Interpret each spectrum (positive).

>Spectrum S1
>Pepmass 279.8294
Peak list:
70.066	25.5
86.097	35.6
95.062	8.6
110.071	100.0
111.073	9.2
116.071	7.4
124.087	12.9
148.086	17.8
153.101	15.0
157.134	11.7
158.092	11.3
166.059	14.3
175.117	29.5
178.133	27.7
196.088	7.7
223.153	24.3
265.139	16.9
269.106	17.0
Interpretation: By mass alone: 70.066 C4H8N+. Possible markers: 70.066 (proline immonium). Elutes at 174 s.

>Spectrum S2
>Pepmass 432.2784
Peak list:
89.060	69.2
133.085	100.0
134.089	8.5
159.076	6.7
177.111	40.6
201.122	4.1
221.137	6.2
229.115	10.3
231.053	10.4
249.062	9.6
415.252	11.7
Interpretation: Likely Nonaethylene glycol, OCCOCCOCCOCCOCCOCCOCCOCCOCCO (C18H38O10, [M+NH4]+). Class: Organooxygen compounds. Elutes at 179 s.
Candidates for C18H38O10 [M+NH4]+, with the chance of each: Nonaethylene glycol, OCCOCCOCCOCCOCCOCCOCCOCCOCCO (0.85); not listed (0.15)

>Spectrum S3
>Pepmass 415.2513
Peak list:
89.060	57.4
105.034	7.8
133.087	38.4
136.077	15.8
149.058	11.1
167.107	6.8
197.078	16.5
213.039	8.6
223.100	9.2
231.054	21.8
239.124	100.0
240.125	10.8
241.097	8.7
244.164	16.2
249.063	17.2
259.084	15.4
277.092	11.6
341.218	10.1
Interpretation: Ion formula C18H39O10+; adduct and structure open. Some main peaks are unassigned, so the spectrum may be mixed. Elutes at 180 s.

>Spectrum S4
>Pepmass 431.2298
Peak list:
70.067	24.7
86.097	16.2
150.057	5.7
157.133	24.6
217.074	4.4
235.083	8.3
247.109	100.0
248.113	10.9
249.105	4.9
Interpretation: Tentatively CSCCC(NC(=O)C1CCCN1C(=O)C(CC(C)C)NC(=O)C(C)N)C(=O)O or a related isomer (C19H34N4O5S, [M+H]+). Class: Polypeptides. Elutes at 183 s.
Candidates for C19H34N4O5S [M+H]+, with the chance of each: CCC(C)C(NC(=O)C(C)N)C(=O)N1CCCC1C(=O)NC(CCSC)C(=O)O (0.26); CSCCC(NC(=O)C1CCCN1C(=O)C(CC(C)C)NC(=O)C(C)N)C(=O)O (0.16); not listed (0.58)

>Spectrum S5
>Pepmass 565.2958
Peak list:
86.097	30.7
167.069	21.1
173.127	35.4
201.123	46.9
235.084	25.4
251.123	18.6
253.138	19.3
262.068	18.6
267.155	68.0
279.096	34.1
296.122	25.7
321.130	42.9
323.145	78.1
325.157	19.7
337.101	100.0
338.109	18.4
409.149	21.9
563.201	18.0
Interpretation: Ion C26H41N6O8+, likely [M+H]+ of C26H40N6O8; structure open. Class: Polypeptides. This scan alone may not settle the call. Elutes at 184 s.
Candidates for C26H40N6O8 [M+H]+, with the chance of each: CC(C)CC(NC(=O)CNC(=O)C(N)C(C)C)C(=O)NC(CC(N)=O)C(=O)NC(Cc1ccc(O)cc1)C(=O)O (in silico) (0.12); not listed (0.88)

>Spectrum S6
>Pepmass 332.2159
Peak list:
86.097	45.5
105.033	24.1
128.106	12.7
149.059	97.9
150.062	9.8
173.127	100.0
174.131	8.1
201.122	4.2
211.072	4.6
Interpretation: Ion C15H30N3O5+, likely [M+H]+ of C15H29N3O5; structure open. This scan alone may not settle the call. Elutes at 185 s.
Candidates for C15H29N3O5 [M+H]+, with the chance of each: Ser-Leu-Leu, CC(C)CC(NC(=O)C(CC(C)C)NC(=O)C(N)CO)C(=O)O (0.14); Ser-Ile-Leu, CCC(C)C(NC(=O)C(N)CO)C(=O)NC(CC(C)C)C(=O)O (0.04); Ser-Leu-Ile, CCC(C)C(NC(=O)C(CC(C)C)NC(=O)C(N)CO)C(=O)O (0.04); Ser-Ile-Ile, CCC(C)C(NC(=O)C(NC(=O)C(N)CO)C(C)CC)C(=O)O (0.03); not listed (0.75)

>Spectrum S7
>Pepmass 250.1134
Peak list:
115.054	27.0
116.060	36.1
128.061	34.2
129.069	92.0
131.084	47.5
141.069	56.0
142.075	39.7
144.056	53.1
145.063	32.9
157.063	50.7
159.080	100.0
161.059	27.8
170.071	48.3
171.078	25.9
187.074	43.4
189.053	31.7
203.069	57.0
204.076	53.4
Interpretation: Ion formula probably C14H17O4+. The selected precursor is its M+1 isotope peak. Elutes at 189 s.

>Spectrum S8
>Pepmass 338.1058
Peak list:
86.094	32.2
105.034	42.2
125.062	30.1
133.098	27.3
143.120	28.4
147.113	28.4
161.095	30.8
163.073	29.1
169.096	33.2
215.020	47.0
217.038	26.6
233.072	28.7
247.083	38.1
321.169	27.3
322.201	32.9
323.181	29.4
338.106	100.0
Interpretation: Ion formula probably C18H18NaO5+. The selected precursor is its M+1 isotope peak. Elutes at 194 s.

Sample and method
Organism or sample type: Homo sapiens
Mass spectrometer: maXis
Preparation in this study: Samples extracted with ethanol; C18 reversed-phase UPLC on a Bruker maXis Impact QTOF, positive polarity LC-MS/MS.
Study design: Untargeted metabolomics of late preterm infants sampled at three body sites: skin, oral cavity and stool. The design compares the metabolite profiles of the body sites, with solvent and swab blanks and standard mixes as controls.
Material: oral cavity swab
Clinical group: healthy late preterm infant
Method: C18 RP-UPLC maXis Impact positive mode
